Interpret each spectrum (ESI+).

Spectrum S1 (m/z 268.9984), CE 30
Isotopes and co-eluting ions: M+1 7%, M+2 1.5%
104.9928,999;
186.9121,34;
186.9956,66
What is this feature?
Reads as salt cluster ion (C6H9O6Na4+). (p = 0.97). Retention 0.5 min.

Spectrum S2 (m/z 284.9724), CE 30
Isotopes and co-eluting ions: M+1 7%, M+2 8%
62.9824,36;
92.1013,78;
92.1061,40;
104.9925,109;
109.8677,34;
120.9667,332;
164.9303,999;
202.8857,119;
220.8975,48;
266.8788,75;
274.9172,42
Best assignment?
Likely inorganic or metal-containing ion. (p = 0.80). Retention 0.5 min.

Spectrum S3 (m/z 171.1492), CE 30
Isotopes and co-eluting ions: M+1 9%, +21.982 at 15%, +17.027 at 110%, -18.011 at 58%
72.0452,416 C3H6NO+ loss of C6H13N;
83.0862,97 C6H11+ loss of C3H8N2O;
89.0716,538 C3H9N2O+ loss of C6H10;
92.1023,70;
93.0707,59 C7H9+ loss of C2H10N2O;
100.0764,200 C5H10NO+ loss of C4H9N;
125.0962,61 C8H13O+ loss of CH6N2;
153.0910,71;
171.1496,999 C9H19N2O+ (precursor)
What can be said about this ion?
Tentatively 3-Cyclohexyl-1,1-dimethylurea, CN(C)C(=O)NC1CCCCC1 or a related isomer (C9H18N2O, [M+H]+). (p = 0.55). Retention 0.5 min.
Structure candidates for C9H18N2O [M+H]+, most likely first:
- 3-Cyclohexyl-1,1-dimethylurea, CN(C)C(=O)NC1CCCCC1 (0.43)
- not listed (0.57)

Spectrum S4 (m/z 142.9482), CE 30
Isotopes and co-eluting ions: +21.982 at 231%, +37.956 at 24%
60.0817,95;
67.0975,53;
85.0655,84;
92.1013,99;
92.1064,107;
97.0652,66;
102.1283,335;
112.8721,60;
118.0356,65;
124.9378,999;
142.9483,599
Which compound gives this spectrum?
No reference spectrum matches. Formula: undetermined. Precursor loses H2O to 124.9378. Retention 0.5 min.

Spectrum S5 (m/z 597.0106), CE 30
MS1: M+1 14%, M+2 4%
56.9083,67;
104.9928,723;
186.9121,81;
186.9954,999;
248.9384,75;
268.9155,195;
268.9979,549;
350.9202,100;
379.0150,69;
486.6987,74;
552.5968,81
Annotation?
Reads as salt cluster ion (C14H21O14Na8+). (p = 0.94). Retention 0.5 min.

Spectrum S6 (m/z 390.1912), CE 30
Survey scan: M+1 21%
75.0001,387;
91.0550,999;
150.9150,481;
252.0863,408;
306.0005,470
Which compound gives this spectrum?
Tentative composition C21H28NO6+. Retention 0.5 min.

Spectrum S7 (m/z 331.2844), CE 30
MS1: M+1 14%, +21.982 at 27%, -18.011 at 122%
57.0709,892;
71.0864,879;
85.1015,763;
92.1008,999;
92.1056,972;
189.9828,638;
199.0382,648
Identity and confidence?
Tentative composition C19H39O4+. Retention 0.5 min.

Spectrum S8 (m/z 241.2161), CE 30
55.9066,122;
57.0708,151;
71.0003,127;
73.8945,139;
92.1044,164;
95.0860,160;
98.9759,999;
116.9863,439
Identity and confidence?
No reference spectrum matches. Formula: undetermined. Low-mass fragments fit 95.0860 C7H11+, 57.0708 C4H9+. The spectrum may be mixed. Retention 0.5 min.

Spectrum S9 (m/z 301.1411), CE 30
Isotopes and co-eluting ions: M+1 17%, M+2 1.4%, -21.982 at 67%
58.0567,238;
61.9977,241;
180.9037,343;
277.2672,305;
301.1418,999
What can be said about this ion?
Tentative composition C16H22NaO4+. Some main peaks are unassigned, so the spectrum may be mixed. Retention 0.5 min.

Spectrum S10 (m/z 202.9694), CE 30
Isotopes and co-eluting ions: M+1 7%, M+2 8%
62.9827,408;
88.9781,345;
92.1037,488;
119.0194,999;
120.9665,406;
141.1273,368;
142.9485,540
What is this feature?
Likely inorganic or metal-containing ion. (p = 0.80). Retention 0.6 min.

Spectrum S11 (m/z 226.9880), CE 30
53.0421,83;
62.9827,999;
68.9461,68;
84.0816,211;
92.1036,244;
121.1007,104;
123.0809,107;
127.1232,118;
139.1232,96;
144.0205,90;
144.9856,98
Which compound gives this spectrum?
Reads as salt cluster ion (C4H7O5Na4+). (p = 0.96) The spectrum may be mixed. Retention 0.6 min.

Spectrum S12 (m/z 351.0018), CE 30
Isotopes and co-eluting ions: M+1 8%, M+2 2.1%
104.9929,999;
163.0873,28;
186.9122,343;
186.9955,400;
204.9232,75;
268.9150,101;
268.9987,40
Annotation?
Reads as salt cluster ion (C8H12O8Na5+). (p = 0.97). Retention 0.6 min.

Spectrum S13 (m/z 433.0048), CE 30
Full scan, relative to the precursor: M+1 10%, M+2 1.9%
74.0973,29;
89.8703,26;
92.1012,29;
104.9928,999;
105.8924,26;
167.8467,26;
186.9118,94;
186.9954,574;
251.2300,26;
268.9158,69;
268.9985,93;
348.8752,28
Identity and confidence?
Reads as salt cluster ion (C10H15O10Na6+). (p = 0.87). Retention 0.6 min.

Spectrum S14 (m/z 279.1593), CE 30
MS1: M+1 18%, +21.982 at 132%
57.0709,203 C4H9+;
57.0731,28;
126.8443,36;
149.0236,999 C8H5O3+ loss of C8H18O;
180.9046,45
Best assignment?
Ion C16H23O4+, likely [M+H]+ of C16H22O4; structure open. Likely class: Benzene and substituted derivatives. (p = 0.99). Retention 0.6 min.
Structure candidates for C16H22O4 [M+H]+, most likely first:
- Dibutyl phthalate, CCCCOC(=O)c1ccccc1C(=O)OCCCC (0.30)
- Diisobutyl phthalate, CC(C)COC(=O)c1ccccc1C(=O)OCC(C)C (0.14)
- Dibutyl terephthalate, CCCCOC(=O)c1ccc(C(=O)OCCCC)cc1 (0.03)
- not listed (0.53)

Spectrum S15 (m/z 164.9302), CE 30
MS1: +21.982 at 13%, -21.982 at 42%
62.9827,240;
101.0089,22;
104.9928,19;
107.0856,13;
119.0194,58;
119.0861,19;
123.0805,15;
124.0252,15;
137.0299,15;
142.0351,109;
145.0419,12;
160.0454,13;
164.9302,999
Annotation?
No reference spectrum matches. Formula: undetermined. Retention 0.6 min.

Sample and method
Organism: Homo sapiens
MS platform: Thermo Q Exactive Orbitrap
Run details: material: melanoma cells; extract: methanol; method: positive ion mode, C18 reversed phase; strain: A375; chromatography: Reversed phase; Phenomenex Kinetex C18 (30 x 2.1mm,1.7 um)
Data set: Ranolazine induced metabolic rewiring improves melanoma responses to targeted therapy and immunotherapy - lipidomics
